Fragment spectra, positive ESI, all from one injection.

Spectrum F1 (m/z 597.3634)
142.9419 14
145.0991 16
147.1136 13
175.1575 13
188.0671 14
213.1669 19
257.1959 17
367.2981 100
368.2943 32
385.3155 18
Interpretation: Ion C32H53O10+, likely [M+H-H2O]+ of C32H54O11; structure open. This scan alone may not settle the call. (p = 0.75). It comes off at 5.2 min.
Assigned peaks: m/z 367.2981 C26H39O+

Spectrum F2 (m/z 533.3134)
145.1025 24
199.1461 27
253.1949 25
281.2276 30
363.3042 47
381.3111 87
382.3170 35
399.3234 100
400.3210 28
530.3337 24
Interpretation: Composition C27H49O8S+; not identified further. This scan alone may not settle the call. Some main peaks are unassigned, so the spectrum may be mixed. It comes off at 4.8 min.

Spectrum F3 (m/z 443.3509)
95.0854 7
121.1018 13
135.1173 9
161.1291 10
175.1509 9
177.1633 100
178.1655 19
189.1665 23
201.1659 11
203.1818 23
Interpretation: Ion C29H47O3+, likely [M+H]+ of C29H46O3; structure open. Likely class: Prenol lipids. (p = 0.83). It comes off at 5.6 min.
Assigned peaks: m/z 177.1633 C13H21+; m/z 135.1173 C10H15+; m/z 121.1018 C9H13+; m/z 95.0854 C7H11+

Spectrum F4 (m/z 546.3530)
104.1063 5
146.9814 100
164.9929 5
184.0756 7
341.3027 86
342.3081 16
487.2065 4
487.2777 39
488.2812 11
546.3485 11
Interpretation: Probably LPC 18:0, C26H54NO7P, as [M+Na]+. (p = 0.76). It comes off at 6.3 min.
Assigned peaks: m/z 546.3485 C26H54NNaO7P+ (precursor); m/z 487.2777 C23H45NaO7P+ loss of C3H9N; m/z 341.3027 C21H41O3+; m/z 184.0756 C12H10NO+; m/z 164.9929 C2H7NaO5P+; m/z 146.9814 C2H5NaO4P+; m/z 104.1063 C5H14NO+

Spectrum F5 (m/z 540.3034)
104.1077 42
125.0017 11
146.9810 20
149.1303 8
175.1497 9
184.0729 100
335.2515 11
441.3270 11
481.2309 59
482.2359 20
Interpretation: Composition C26H48NNaO7P+; not identified further. Likely class: Glycerophospholipids. This scan alone may not settle the call. (p = 0.97). It comes off at 5.5 min.
Assigned peaks: m/z 481.2309 C23H39NaO7P+ loss of C3H9N; m/z 175.1497 C13H19+; m/z 146.9810 C2H5NaO4P+; m/z 104.1077 C5H14NO+

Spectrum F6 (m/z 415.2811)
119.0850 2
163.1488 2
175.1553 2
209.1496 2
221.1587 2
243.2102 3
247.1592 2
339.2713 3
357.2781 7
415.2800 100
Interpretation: Composition C24H40NaO4+; not identified further. Likely class: Steroids and steroid derivatives. (p = 0.93). It comes off at 5.6 min.
Possible structures for C24H40O4 [M+Na]+ (probability): Deoxycholic acid, CC(CCC(=O)O)C1CCC2C3CCC4CC(O)CCC4(C)C3CC(O)C12C, p=0.27; 1beta,3alpha-Dihydroxy-5beta-cholan-24-oic Acid, CC(CCC(=O)O)C1CCC2C3CCC4CC(O)CC(O)C4(C)C3CCC12C, p=0.04; something else, p=0.69
Assigned peaks: m/z 415.2800 C24H40NaO4+ (precursor); m/z 339.2713 C24H35O+ loss of H5NaO3; m/z 209.1496 C11H22NaO2+; m/z 163.1488 C12H19+; m/z 119.0850 C9H11+

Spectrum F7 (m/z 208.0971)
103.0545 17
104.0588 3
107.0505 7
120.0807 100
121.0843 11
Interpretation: Likely N-acetylphenylalanine, CC(=O)NC(Cc1ccccc1)C(=O)O (C11H13NO3, [M+H]+). Likely class: Carboxylic acids and derivatives. (p = 0.89). It comes off at 2.9 min.
Possible structures for C11H13NO3 [M+H]+ (probability): N-acetylphenylalanine, CC(=O)NC(Cc1ccccc1)C(=O)O, p=0.89; something else, p=0.11
Assigned peaks: m/z 120.0807 C8H10N+ phenylalanine immonium; m/z 107.0505 C7H7O+; m/z 103.0545 C8H7+

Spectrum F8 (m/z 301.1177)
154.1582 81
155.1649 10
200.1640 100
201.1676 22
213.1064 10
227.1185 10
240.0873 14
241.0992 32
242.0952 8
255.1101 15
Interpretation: Composition C16H17N2O4+; not identified further. This scan alone may not settle the call. Some main peaks are unassigned, so the spectrum may be mixed. It comes off at 4.2 min.

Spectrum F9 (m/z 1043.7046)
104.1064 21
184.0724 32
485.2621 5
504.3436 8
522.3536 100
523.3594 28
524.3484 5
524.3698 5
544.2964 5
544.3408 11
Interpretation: Composition C52H105N2O14P2+; not identified further. Some main peaks are unassigned, so the spectrum may be mixed. It comes off at 6.1 min.

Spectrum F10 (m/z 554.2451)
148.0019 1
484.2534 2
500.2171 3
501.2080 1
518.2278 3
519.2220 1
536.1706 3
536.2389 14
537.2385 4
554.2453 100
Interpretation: Tentative composition C29H36N3O8+. This scan alone may not settle the call. (p = 0.71). It comes off at 4.3 min.
Assigned peaks: m/z 554.2453 C29H36N3O8+ (precursor); m/z 536.2389 C29H34N3O7+ loss of H2O; m/z 518.2278 C29H32N3O6+ loss of 2 H2O; m/z 500.2171 C29H30N3O5+ loss of 3 H2O

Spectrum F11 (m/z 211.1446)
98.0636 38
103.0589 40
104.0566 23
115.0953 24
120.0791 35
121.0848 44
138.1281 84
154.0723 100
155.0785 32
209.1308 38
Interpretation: Small ions: 138.1281 C9H16N+. It comes off at 2.9 min.

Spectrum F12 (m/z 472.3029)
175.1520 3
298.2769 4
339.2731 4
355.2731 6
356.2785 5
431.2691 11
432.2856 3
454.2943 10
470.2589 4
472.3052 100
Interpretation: Composition C26H43NNaO5+; not identified further. This scan alone may not settle the call. It comes off at 5.1 min.

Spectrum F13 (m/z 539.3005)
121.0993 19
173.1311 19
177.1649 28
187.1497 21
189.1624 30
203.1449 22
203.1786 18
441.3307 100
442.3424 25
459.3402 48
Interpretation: Tentative composition C27H48NaO7S+. This scan alone may not settle the call. (p = 0.87). It comes off at 5.5 min.
Assigned peaks: m/z 459.3402 C27H48NaO4+ loss of SO3; m/z 441.3307 C27H46NaO3+ loss of H2O4S; m/z 177.1649 C13H21+

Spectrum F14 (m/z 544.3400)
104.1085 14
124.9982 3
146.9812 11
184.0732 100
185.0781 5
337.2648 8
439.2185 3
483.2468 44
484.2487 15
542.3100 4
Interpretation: Probably LPC 20:4, C28H50NO7P, as [M+H]+. (p = 0.71). It comes off at 5.7 min.
Assigned peaks: m/z 184.0732 C5H15NO4P+; m/z 104.1085 C5H14NO+

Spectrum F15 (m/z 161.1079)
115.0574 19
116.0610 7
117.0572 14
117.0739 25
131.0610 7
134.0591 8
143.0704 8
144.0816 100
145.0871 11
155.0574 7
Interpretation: Likely Tryptamine, NCCc1c[nH]c2ccccc12 (C10H12N2, [M+H]+). Likely class: Indoles and derivatives. (p = 0.78). It comes off at 1.2 min.
Possible structures for C10H12N2 [M+H]+ (probability): Tryptamine, NCCc1c[nH]c2ccccc12, p=0.78; something else, p=0.22
Assigned peaks: m/z 144.0816 C10H10N+ loss of NH3; m/z 131.0610 C8H7N2+ loss of C2H6

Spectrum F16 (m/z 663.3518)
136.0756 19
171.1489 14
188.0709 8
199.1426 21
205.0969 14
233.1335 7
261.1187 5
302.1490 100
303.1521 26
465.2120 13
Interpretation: [M+H]+ of C35H46N6O7; probably Tynorphin, CC(C)C(N)C(=O)NC(C(=O)NC(Cc1ccc(O)cc1)C(=O)N1CCCC1C(=O)NC(Cc1c[nH]c2ccccc12)C(=O)O)C(C)C or a near isomer. Likely class: Polypeptides. (p = 0.76). It comes off at 3.5 min.
Possible structures for C35H46N6O7 [M+H]+ (probability): Tynorphin, CC(C)C(N)C(=O)NC(C(=O)NC(Cc1ccc(O)cc1)C(=O)N1CCCC1C(=O)NC(Cc1c[nH]c2ccccc12)C(=O)O)C(C)C, p=0.76; something else, p=0.24
Assigned peaks: m/z 261.1187 C9H17N4O5+; m/z 205.0969 C11H13N2O2+; m/z 188.0709 C11H10NO2+; m/z 171.1489 C9H19N2O+; m/z 136.0756 C8H10NO+

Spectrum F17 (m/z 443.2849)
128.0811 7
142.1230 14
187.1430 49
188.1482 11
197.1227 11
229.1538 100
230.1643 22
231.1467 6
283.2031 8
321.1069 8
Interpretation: Ion C21H39N4O6+, likely [M+H]+ of C21H38N4O6; structure open. This scan alone may not settle the call. (p = 0.82). It comes off at 3.2 min.
Possible structures for C21H38N4O6 [M+H]+ (probability): CCC(C)C(NC(=O)C(N)C(C)O)C(=O)NC(CC(C)C)C(=O)N1CCCC1C(=O)O (in silico), p=0.04; CCC(C)C(NC(=O)C(CC(C)C)NC(=O)C(N)C(C)O)C(=O)N1CCCC1C(=O)O (in silico), p=0.03; CC(C)CC(NC(=O)C(N)C(C)O)C(=O)NC(CC(C)C)C(=O)N1CCCC1C(=O)O (in silico), p=0.03; something else, p=0.90
Assigned peaks: m/z 230.1643 C14H20N3+; m/z 229.1538 C11H21N2O3+; m/z 197.1227 C5H17N4O4+; m/z 187.1430 C9H19N2O2+; m/z 142.1230 C8H16NO+; m/z 128.0811 C5H10N3O+

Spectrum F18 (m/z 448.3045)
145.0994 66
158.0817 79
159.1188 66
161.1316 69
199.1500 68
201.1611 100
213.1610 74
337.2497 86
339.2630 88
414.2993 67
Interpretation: Composition C26H42NO5+; not identified further. Likely class: Steroids and steroid derivatives. (p = 0.99). It comes off at 4.6 min.
Assigned peaks: m/z 337.2497 C24H33O+; m/z 199.1500 C15H19+; m/z 161.1316 C12H17+; m/z 158.0817 C7H12NO3+

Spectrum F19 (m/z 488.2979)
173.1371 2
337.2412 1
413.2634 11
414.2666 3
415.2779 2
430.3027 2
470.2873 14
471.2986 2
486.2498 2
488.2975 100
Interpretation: [M+Na]+ of C26H43NO6; probably glycocholic acid, CC(CCC(=O)NCC(=O)O)C1CCC2C3C(O)CC4CC(O)CCC4(C)C3CC(O)C12C or a near isomer. Likely class: Steroids and steroid derivatives. (p = 0.84). It comes off at 4.6 min.
Possible structures for C26H43NO6 [M+Na]+ (probability): CC(CCC(=O)NCC(=O)O)C1CCC2C3(O)CCC4CC(O)CCC4(C)C3CC(O)C12C, p=0.06; CC(CCC(=O)NCC(=O)O)C1CCC2C3CC(O)C4CC(O)CCC4(C)C3CC(O)C12C, p=0.05; glycocholic acid, CC(CCC(=O)NCC(=O)O)C1CCC2C3C(O)CC4CC(O)CCC4(C)C3CC(O)C12C, p=0.04; glycohyocholic acid, CC(CCC(=O)NCC(=O)O)C1CCC2C3C(O)C(O)C4CC(O)CCC4(C)C3CCC12C, p=0.04; something else, p=0.81
Assigned peaks: m/z 488.2975 C26H43NNaO6+ (precursor); m/z 470.2873 C26H41NNaO5+ loss of H2O; m/z 415.2779 C24H40NaO4+ loss of C2H3NO2; m/z 413.2634 C24H38NaO4+ loss of C2H5NO2

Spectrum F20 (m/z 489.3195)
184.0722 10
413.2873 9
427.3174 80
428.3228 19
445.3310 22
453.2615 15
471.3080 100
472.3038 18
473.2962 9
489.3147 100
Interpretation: Ion C27H46NaO6+, likely [M+Na]+ of C27H46O6; structure open. Likely class: Steroids and steroid derivatives. (p = 0.92). It comes off at 5.2 min.
Possible structures for C27H46O6 [M+Na]+ (probability): CC(CCC(O)C(C)C(=O)O)C1CCC2C3C(O)CC4CC(O)CCC4(C)C3CC(O)C12C, p=0.07; CC(CCCC(C)(O)C(=O)O)C1CCC2C3C(O)CC4CC(O)CCC4(C)C3CC(O)C12C, p=0.05; something else, p=0.88
Assigned peaks: m/z 489.3147 C27H46NaO6+ (precursor); m/z 471.3080 C27H44NaO5+ loss of H2O; m/z 445.3310 C26H46NaO4+ loss of CO2; m/z 427.3174 C26H44NaO3+ loss of CH2O3

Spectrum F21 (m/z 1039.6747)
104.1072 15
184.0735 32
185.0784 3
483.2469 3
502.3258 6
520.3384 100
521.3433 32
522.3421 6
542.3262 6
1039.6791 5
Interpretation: Tentative composition C52H101N2O14P2+. Some main peaks are unassigned, so the spectrum may be mixed. It comes off at 5.8 min.

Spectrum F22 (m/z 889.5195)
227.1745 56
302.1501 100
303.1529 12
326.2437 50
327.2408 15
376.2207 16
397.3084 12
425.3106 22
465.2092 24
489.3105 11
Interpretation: Tentative composition C47H69N8O9+. (p = 0.59). It comes off at 4.1 min.
Possible structures for C47H68N8O9 [M+H]+ (probability): CC(C)CC(N)C(=O)NC(CC(C)C)C(=O)NC(C(=O)NC(C(=O)NC(Cc1ccc(O)cc1)C(=O)N1CCCC1C(=O)NC(Cc1c[nH]c2ccccc12)C(=O)O)C(C)C)C(C)C, p=0.19; something else, p=0.81
Assigned peaks: m/z 326.2437 C17H32N3O3+; m/z 302.1501 C16H20N3O3+

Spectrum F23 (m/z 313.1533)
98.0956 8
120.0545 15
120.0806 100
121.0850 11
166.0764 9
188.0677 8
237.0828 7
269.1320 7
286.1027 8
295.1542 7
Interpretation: Tentatively Phe-Phe, NC(Cc1ccccc1)C(=O)NC(Cc1ccccc1)C(=O)O or a related isomer (C18H20N2O3, [M+H]+). Likely class: Carboxylic acids and derivatives. (p = 0.58). It comes off at 3.0 min.
Possible structures for C18H20N2O3 [M+H]+ (probability): Phe-Phe, NC(Cc1ccccc1)C(=O)NC(Cc1ccccc1)C(=O)O, p=0.34; something else, p=0.66
Assigned peaks: m/z 120.0806 C8H10N+; m/z 98.0956 C6H12N+

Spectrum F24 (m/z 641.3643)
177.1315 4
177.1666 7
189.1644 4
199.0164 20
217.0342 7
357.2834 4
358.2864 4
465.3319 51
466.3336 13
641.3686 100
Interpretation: Ion C35H54NaO9+, likely [M+Na]+ of C35H54O9; structure open. (p = 0.85). It comes off at 5.6 min.
Possible structures for C35H54O9 [M+Na]+ (probability): CC1(C)CCC2C(=O)CC3(C)C(=CCC4C5(C)CCC(OC6OC(C(=O)O)C(O)C(O)C6O)C(C)(CO)C5CCC43C)C2C1, p=0.20; CC1(C)CCC2(O)C(=O)CC3(C)C(=CCC4C5(C)CCC(OC6OC(C(=O)O)C(O)C(O)C6O)C(C)(C)C5CCC43C)C2C1, p=0.14; something else, p=0.66
Assigned peaks: m/z 641.3686 C35H54NaO9+ (precursor); m/z 465.3319 C29H46NaO3+; m/z 217.0342 C8H9O7+; m/z 189.1644 C14H21+

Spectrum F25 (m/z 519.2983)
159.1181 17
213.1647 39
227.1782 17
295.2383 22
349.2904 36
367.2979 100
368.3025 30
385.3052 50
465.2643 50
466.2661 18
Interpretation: Ion C26H47O8S+, likely [M+H]+ of C26H46O8S; structure open. Likely class: Steroids and steroid derivatives. (p = 0.97). It comes off at 4.6 min.
Possible structures for C26H46O8S [M+H]+ (probability): CC(CCC(CCO)OS(=O)(=O)O)C1CCC2C3C(O)CC4CC(O)CCC4(C)C3CC(O)C12C, p=0.10; CC(CCC(O)CCOS(=O)(=O)O)C1CCC2C3C(O)CC4CC(O)CCC4(C)C3CC(O)C12C (in silico), p=0.08; CC(CCC(O)C(C)OS(=O)(=O)O)C1CCC2C3C(O)CC4CC(O)CCC4(C)C3CC(O)C12C (in silico), p=0.04; something else, p=0.78
Assigned peaks: m/z 465.2643 C26H41O5S+ loss of 3 H2O; m/z 349.2904 C23H41S+; m/z 227.1782 C17H23+; m/z 213.1647 C16H21+; m/z 159.1181 C12H15+

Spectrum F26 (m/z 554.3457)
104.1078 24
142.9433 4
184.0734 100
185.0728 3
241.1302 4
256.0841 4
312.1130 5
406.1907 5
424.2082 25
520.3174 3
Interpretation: Ion C26H53NO9P+, likely [M+H]+ of C26H52NO9P; structure open. Likely class: Glycerophospholipids. (p = 0.76). It comes off at 5.2 min.
Possible structures for C26H52NO9P [M+H]+ (probability): CC(=O)OC(COCCCCCCCCCCCCCCCC(=O)O)COP(=O)([O-])OCC[N+](C)(C)C, p=0.19; something else, p=0.81
Assigned peaks: m/z 424.2082 C18H35NO8P+; m/z 184.0734 C5H15NO4P+; m/z 104.1078 C5H14NO+

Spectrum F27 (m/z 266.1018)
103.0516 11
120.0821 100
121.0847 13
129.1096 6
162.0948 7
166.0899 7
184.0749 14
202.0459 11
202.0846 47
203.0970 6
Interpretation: Ion C13H16NO5+, likely [M+H]+ of C13H15NO5; structure open. This scan alone may not settle the call. (p = 0.70). It comes off at 2.9 min.
Possible structures for C13H15NO5 [M+H]+ (probability): N-succinyl-phenylalanine, O=C(O)CCC(=O)NC(Cc1ccccc1)C(=O)O, p=0.26; CC(C(=O)O)C(=O)NC(Cc1ccccc1)C(=O)O, p=0.07; something else, p=0.67
Assigned peaks: m/z 202.0846 C12H12NO2+ loss of CH2O2 + H2O; m/z 184.0749 C12H10NO+ loss of CH6O4; m/z 120.0821 C8H10N+

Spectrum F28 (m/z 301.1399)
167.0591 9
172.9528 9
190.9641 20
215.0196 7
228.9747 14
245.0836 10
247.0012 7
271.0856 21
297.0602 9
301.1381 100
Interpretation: Tentative composition C16H22NaO4+. This scan alone may not settle the call. It comes off at 6.4 min.

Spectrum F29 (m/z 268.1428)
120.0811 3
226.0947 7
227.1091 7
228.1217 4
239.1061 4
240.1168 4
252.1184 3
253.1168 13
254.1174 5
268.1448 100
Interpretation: Composition C16H18N3O+; not identified further. This scan alone may not settle the call. It comes off at 2.5 min.

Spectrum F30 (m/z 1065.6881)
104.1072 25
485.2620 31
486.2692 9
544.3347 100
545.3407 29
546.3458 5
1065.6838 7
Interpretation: Composition C52H104N2NaO14P2+; not identified further. Some main peaks are unassigned, so the spectrum may be mixed. It comes off at 6.0 min.

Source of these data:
Source given for the study: animalia
Mass spectrometer: maXis
Preparation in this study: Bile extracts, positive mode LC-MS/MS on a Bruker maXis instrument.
Method: positive mode LC-MS/MS, maXis
Material: bile
Study: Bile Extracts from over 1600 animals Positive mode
Tags: Bile Acids, Animals, Bile Salts
